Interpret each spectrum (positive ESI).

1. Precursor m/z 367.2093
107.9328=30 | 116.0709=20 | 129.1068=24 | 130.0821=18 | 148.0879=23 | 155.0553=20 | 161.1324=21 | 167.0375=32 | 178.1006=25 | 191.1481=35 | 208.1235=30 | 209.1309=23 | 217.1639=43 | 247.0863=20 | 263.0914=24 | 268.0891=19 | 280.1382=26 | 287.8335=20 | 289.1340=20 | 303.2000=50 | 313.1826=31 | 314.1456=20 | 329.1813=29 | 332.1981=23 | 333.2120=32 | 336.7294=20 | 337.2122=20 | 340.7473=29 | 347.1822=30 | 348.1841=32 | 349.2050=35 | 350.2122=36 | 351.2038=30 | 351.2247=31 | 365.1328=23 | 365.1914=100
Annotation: Small ions: 161.1324 C12H17+, 116.0709 C5H10NO2+. No formula scored well. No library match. RT = 4.4 min

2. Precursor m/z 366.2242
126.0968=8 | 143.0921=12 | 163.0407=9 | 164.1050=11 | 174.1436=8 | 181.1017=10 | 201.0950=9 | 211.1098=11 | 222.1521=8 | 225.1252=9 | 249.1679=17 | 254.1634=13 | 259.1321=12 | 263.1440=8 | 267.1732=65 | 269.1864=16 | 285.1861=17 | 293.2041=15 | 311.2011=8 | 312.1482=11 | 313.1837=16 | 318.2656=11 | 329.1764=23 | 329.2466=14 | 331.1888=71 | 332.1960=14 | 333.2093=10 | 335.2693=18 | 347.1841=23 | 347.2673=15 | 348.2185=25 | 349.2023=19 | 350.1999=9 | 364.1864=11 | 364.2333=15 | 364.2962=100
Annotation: Composition C20H32NO5+; not identified further. This scan alone may not settle the call. RT = 4.1 min

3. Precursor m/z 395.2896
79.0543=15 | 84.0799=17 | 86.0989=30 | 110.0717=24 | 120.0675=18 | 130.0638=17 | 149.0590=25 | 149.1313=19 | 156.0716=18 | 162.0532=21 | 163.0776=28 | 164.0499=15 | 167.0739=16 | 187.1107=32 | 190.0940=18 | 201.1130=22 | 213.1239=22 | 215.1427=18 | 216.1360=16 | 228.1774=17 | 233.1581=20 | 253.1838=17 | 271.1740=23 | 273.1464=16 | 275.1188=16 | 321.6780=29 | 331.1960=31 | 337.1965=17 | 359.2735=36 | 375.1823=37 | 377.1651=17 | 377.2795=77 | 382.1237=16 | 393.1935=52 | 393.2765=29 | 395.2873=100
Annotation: Tentative composition C22H39N2O4+. This scan alone may not settle the call. RT = 3.4 min

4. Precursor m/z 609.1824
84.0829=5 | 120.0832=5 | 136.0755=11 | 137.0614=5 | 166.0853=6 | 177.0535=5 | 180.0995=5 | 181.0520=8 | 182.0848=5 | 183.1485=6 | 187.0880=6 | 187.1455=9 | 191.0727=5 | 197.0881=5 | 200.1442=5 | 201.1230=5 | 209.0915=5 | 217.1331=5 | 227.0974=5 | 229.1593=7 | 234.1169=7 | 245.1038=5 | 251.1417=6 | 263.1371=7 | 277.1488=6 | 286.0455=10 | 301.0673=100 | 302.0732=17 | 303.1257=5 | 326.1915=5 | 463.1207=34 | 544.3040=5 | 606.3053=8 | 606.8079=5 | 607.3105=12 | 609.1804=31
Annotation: Composition C28H33O15+; not identified further. RT = 3.2 min

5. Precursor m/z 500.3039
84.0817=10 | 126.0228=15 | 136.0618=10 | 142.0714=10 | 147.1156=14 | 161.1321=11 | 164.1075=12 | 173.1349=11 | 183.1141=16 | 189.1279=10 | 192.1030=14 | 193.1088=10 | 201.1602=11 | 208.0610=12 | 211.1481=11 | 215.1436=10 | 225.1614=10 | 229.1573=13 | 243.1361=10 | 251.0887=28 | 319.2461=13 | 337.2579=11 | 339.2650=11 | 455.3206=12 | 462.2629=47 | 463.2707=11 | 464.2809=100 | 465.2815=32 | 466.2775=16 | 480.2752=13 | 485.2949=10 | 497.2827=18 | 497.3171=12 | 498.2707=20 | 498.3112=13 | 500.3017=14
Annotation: [M+H]+ of C26H45NO6S; a weak lead is Taurodeoxycholic acid, CC(CCC(=O)NCCS(=O)(=O)O)C1CCC2C3CCC4CC(O)CCC4(C)C3CC(O)C12C or something close to it. RT = 4.4 min

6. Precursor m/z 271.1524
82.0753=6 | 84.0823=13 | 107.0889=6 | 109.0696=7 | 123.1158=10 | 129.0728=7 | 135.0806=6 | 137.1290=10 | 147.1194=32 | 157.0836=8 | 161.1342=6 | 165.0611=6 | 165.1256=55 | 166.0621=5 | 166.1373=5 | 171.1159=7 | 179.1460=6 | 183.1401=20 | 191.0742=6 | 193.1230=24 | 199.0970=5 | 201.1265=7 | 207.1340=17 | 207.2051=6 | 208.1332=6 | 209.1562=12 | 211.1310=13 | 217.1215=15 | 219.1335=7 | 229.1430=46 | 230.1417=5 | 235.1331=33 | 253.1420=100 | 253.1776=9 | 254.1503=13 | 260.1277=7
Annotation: Mass differences fit H2O to 253.1420, C2H2O to 229.1430, 3 H2O to 217.1215, C2H4O2 to 211.1310. Small ions: 171.1159 C13H15+, 135.0806 C9H11O+, 123.1158 C9H15+. No formula scored well. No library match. RT = 3.7 min

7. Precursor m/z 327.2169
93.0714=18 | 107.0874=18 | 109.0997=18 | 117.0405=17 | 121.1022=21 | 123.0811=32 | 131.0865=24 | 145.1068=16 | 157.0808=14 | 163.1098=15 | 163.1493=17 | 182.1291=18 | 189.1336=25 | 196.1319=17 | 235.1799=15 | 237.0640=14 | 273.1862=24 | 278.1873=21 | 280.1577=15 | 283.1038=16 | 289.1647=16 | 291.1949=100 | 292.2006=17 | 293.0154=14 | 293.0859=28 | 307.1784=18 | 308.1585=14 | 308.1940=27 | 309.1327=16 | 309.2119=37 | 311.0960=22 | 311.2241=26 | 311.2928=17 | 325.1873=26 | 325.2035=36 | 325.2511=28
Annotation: Mass differences fit 2 H2O to 291.1949, 3 H2O to 273.1862. Small ions: 123.0811 C8H11O+. No formula scored well. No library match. RT = 3.8 min

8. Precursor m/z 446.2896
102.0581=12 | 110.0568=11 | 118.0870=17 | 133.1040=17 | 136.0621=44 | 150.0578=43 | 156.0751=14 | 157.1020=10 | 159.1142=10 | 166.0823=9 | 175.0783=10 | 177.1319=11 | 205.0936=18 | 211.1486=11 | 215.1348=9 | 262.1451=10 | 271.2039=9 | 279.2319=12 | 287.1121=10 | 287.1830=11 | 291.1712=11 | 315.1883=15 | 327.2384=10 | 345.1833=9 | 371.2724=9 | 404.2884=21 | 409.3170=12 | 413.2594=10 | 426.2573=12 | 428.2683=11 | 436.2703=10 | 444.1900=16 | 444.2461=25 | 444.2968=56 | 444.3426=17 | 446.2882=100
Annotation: Tentative composition C26H40NO5+. This scan alone may not settle the call. Much of the strong signal is not assigned to this ion. RT = 4.2 min

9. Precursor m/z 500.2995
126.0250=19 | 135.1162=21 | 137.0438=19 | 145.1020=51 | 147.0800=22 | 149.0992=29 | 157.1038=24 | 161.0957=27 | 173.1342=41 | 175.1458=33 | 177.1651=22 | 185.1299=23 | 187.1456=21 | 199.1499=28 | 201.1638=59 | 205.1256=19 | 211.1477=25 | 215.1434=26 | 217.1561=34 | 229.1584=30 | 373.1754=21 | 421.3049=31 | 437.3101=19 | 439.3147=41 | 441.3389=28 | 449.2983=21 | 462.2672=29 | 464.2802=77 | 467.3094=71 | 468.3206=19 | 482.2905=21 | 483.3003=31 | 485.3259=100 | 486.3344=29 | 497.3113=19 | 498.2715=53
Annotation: Tentative composition C29H42NO6+. Much of the strong signal is not assigned to this ion. RT = 5.1 min

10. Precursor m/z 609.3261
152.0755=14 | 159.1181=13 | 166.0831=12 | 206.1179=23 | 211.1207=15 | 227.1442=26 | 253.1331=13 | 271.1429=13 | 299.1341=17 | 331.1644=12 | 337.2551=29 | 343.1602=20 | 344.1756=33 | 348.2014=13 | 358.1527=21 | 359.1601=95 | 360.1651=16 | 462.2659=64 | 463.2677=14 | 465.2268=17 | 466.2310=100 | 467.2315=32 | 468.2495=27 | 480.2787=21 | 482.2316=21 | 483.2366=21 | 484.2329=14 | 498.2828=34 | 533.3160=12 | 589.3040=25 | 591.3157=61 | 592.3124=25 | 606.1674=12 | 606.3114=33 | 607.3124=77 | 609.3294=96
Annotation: Likely formula C33H44N4O7 ([M+H]+, ion C33H45N4O7+). This scan alone may not settle the call. Estimated probability 0.91. RT = 3.7 min.
Fragment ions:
- m/z 609.3294 C33H45N4O7+ precursor
- m/z 591.3157 C33H43N4O6+
- m/z 498.2828 C29H40NO6+
- m/z 484.2329 C27H34NO7+
- m/z 483.2366 C28H35O7+
- m/z 482.2316 C31H32NO4+
- m/z 480.2787 C32H36N2O2+•
- m/z 466.2310 C26H32N3O5+
- m/z 465.2268 C28H33O6+
- m/z 462.2659 C32H34N2O+•
- m/z 359.1601 C19H23N2O5+
- m/z 358.1527 C22H20N3O2+
- m/z 348.2014 C16H30NO7+
- m/z 344.1756 C22H22N3O+
- m/z 343.1602 C14H23N4O6+
- m/z 331.1644 C18H23N2O4+
- m/z 299.1341 C12H19N4O5+
- m/z 271.1429 C16H19N2O2+
- m/z 253.1331 C16H17N2O+
- m/z 211.1207 C11H17NO3+•
- m/z 206.1179 C12H16NO2+

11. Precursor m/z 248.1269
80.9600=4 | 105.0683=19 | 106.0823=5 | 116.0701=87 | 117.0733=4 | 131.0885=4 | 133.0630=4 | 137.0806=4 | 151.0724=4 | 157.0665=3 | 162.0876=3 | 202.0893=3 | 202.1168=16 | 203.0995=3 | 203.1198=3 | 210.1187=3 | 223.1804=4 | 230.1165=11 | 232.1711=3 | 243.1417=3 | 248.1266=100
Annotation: Likely formula C14H17NO3 ([M+H]+, ion C14H18NO3+). This scan alone may not settle the call. Estimated probability 0.89. RT = 3.7 min.
Fragment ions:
- m/z 248.1266 C14H18NO3+ precursor
- m/z 230.1165 C14H16NO2+
- m/z 116.0701 C5H10NO2+
Chance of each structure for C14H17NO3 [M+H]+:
- 1-(3-phenylpropanoyl)pyrrolidine-2-carboxylic acid, O=C(O)C1CCCN1C(=O)CCc1ccccc1 12%
- 1-[2-(4-methylphenyl)acetyl]pyrrolidine-2-carboxylic acid, Cc1ccc(CC(=O)N2CCCC2C(=O)O)cc1 (in silico) 7%
- something else 81%

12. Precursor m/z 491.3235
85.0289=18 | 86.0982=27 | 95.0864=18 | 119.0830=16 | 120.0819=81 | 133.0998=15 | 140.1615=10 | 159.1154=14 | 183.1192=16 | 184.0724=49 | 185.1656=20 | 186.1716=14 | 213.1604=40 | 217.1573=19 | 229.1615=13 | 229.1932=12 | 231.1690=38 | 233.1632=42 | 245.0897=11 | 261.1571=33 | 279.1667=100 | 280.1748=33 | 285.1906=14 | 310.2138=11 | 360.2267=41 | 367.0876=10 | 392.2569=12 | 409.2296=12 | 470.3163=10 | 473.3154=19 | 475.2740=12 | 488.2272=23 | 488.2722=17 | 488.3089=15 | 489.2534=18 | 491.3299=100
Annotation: Mass differences fit H2O to 473.3154. Small ions: 85.0289 C4H5O2+. No formula scored well. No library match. RT = 3.9 min

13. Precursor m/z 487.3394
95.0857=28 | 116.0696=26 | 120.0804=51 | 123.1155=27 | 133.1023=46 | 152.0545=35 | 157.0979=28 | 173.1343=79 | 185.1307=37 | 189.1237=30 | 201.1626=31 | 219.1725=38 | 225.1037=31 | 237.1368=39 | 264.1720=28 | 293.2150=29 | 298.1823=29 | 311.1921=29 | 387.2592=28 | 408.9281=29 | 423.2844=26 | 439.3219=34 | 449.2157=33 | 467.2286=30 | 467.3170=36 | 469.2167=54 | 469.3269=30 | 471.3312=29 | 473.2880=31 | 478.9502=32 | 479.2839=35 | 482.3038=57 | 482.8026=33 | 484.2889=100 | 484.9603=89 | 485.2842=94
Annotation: Small ions: 120.0804 C8H10N+, 116.0696 C5H10NO2+, 95.0857 C7H11+. Possible markers: 120.0804 (phenylalanine immonium). No formula scored well. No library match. RT = 4.3 min

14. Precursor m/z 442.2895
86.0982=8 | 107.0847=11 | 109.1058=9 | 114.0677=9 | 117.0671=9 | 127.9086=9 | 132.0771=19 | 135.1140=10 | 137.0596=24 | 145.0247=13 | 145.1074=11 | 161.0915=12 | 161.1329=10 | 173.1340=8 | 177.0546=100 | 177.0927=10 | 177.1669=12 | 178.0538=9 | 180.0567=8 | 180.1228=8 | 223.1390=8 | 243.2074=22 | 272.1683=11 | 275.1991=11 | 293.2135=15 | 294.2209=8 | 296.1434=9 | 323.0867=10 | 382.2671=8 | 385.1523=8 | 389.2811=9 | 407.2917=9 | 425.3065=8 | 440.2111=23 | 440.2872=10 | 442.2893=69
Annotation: Small ions: 161.1329 C12H17+, 161.0915 C6H13N2O3+, 145.1074 C5H13N4O+, 107.0847 C8H11+. No formula scored well. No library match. RT = 4.4 min

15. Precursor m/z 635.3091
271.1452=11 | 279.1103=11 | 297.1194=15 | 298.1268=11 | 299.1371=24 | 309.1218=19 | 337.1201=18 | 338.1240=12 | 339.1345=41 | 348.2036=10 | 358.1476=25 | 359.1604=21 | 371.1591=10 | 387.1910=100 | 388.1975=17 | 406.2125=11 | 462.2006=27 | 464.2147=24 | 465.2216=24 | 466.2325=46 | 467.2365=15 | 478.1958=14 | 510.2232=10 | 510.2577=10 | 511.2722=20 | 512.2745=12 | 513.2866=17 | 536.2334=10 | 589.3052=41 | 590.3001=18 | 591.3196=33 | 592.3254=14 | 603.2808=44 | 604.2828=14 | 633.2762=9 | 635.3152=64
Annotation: Mass differences fit CO2 to 591.3196, CH2O2 to 589.3052. No formula scored well. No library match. RT = 4.3 min

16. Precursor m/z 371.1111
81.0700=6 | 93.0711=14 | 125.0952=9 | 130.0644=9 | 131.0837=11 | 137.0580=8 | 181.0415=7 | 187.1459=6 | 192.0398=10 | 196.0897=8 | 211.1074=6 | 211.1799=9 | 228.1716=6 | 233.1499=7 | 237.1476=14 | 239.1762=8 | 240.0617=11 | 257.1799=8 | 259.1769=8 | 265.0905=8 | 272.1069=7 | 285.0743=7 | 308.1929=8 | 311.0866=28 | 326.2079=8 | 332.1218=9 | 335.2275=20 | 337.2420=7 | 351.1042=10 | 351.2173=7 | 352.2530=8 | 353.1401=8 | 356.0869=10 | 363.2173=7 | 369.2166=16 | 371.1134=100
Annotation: Mass differences fit HF to 351.1042. Small ions: 130.0644 C9H8N+, 81.0700 C6H9+. Possible markers: 130.0644 (indole methylene). No formula scored well. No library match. RT = 3.8 min

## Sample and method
Sample origin: Mus musculus
Instrument: maXis
Preparation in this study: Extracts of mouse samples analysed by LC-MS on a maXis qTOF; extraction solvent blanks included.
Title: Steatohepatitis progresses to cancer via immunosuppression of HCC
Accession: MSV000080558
